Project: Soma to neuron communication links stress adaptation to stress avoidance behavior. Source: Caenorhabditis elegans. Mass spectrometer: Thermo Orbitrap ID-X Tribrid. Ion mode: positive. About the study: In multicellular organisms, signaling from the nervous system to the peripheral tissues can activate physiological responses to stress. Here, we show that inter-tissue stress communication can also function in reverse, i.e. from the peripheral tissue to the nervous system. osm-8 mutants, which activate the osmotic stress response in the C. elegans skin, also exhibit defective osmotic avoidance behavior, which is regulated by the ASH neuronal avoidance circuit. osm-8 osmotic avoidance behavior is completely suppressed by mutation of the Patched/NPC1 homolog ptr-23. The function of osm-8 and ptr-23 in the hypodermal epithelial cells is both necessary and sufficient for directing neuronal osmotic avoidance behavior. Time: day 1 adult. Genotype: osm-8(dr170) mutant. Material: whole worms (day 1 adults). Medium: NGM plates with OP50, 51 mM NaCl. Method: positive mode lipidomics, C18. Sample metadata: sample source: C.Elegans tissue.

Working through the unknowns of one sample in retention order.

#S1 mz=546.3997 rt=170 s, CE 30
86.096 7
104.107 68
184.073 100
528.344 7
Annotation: Low-mass fragments fit 104.107 C5H14NO+, 86.096 C5H12N+. Often a marker: 104.107 (choline); isomers are possible. No formula scored well. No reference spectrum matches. The spectrum may be mixed.

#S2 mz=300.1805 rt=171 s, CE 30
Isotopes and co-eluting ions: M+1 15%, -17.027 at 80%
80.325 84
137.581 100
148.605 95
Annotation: Tentative composition C15H26NO5+. This scan alone may not settle the call. Much of the strong signal is not assigned to this ion.

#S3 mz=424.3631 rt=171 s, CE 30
57.070 46 C4H9+
71.085 55 C5H11+
89.059 58
95.085 51 C7H11+
125.129 44
133.086 100
239.150 65
Annotation: Likely Laureth-5, CCCCCCCCCCCCOCCOCCOCCOCCOCCO or a close isomer (C22H46O6, [M+NH4]+). The spectrum may be mixed.
Ranked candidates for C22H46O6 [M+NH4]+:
  Laureth-5, CCCCCCCCCCCCOCCOCCOCCOCCOCCO, p=29%
  CCCCCCCCCCC(C)OCCOCCOCCOCCOCCO, p=17%
  other, p=54%

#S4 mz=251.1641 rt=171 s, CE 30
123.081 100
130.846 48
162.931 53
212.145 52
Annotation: Tentative composition C15H23O3+. Much of the strong signal is not assigned to this ion. The spectrum may be mixed.

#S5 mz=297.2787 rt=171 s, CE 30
69.070 70 C5H9+
109.101 77 C8H13+
123.117 76 C9H15+
137.132 65 C10H17+
205.032 45
279.232 100
Annotation: Tentative composition C19H37O2+. The spectrum may be mixed.
Ranked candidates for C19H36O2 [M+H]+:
  2-acetoxy-12-heptadecene, CCCCC=CCCCCCCCCCC(C)OC(C)=O, p=10%
  COCC(CCC1CCCCC1)(COC)C1CCCCC1, p=4%
  other, p=86%

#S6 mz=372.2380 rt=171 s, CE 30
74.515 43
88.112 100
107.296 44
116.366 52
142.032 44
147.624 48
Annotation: Tentative composition C19H34NO6+. This ion alone may not settle the call. Much of the strong signal is not assigned to this ion. The spectrum may be mixed.

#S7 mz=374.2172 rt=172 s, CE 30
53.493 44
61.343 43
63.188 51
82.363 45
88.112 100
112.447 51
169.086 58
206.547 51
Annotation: Tentative composition C18H32NO7+. This scan alone may not settle the call. Much of the strong signal is not assigned to this ion. The spectrum may be mixed.

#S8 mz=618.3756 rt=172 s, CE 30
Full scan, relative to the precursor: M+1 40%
115.209 3
120.648 4
184.073 100 C5H15NO4P+
Annotation: Tentative composition C31H57NO9P+. This ion alone may not settle the call.

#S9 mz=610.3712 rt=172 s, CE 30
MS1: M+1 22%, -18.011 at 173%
184.073 100 C5H15NO4P+
610.373 3 precursor
Annotation: A weak lead: PC 21:1;O2, C29H56NO10P, [M+H]+.

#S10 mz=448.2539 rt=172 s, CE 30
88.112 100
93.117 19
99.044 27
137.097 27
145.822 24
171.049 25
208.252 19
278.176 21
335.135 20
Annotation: Low-mass fragments fit 99.044 C5H7O2+, 88.112 C5H14N+. No formula scored well. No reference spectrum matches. The spectrum may be mixed.

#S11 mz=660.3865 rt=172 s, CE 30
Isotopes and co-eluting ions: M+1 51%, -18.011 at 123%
104.107 4
125.000 3
127.032 4
184.073 100 C5H15NO4P+
222.057 3
416.859 4
634.398 3
660.396 7
Annotation: Tentative composition C33H59NO10P+.

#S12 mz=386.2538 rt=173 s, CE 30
73.877 26
88.112 100 C5H14N+
117.094 30
149.024 30 C8H5O3+
184.794 28
237.942 27
Annotation: Tentative composition C20H36NO6+. The spectrum may be mixed.

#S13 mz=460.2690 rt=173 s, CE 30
88.112 47 C5H14N+
119.086 100 C9H11+
173.320 27
242.229 26
Annotation: Tentative composition C26H38NO6+. This scan alone may not settle the call. The spectrum may be mixed.

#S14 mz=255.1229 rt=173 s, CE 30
58.012 83
62.561 80
111.044 100 C6H7O2+
121.100 93 C9H13+
Annotation: The ion is C13H19O5+. This scan alone may not settle the call. The spectrum may be mixed.

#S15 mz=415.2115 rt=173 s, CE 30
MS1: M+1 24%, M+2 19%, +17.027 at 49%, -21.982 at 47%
63.794 8
74.813 9
88.292 8
119.085 100 C9H11+
130.700 9
Annotation: The ion is C24H31O6+. This scan alone may not settle the call.
Ranked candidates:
  Schizandrin, COc1cc2c(c(OC)c1OC)-c1c(cc(OC)c(OC)c1OC)CC(C)(O)C(C)C2 as [M+H-H2O]+, p=21%
  Dimethyldibenzylidene sorbitol, Cc1ccc(C2OC3COC(c4ccc(C)c(C)c4)OC3C(C(O)CO)O2)cc1C as [M+H]+, p=5%
  CCc1ccc(C2OC3COC(c4ccc(CC)cc4)OC3C(C(O)CO)O2)cc1 as [M+H]+, p=3%
  other, p=71%
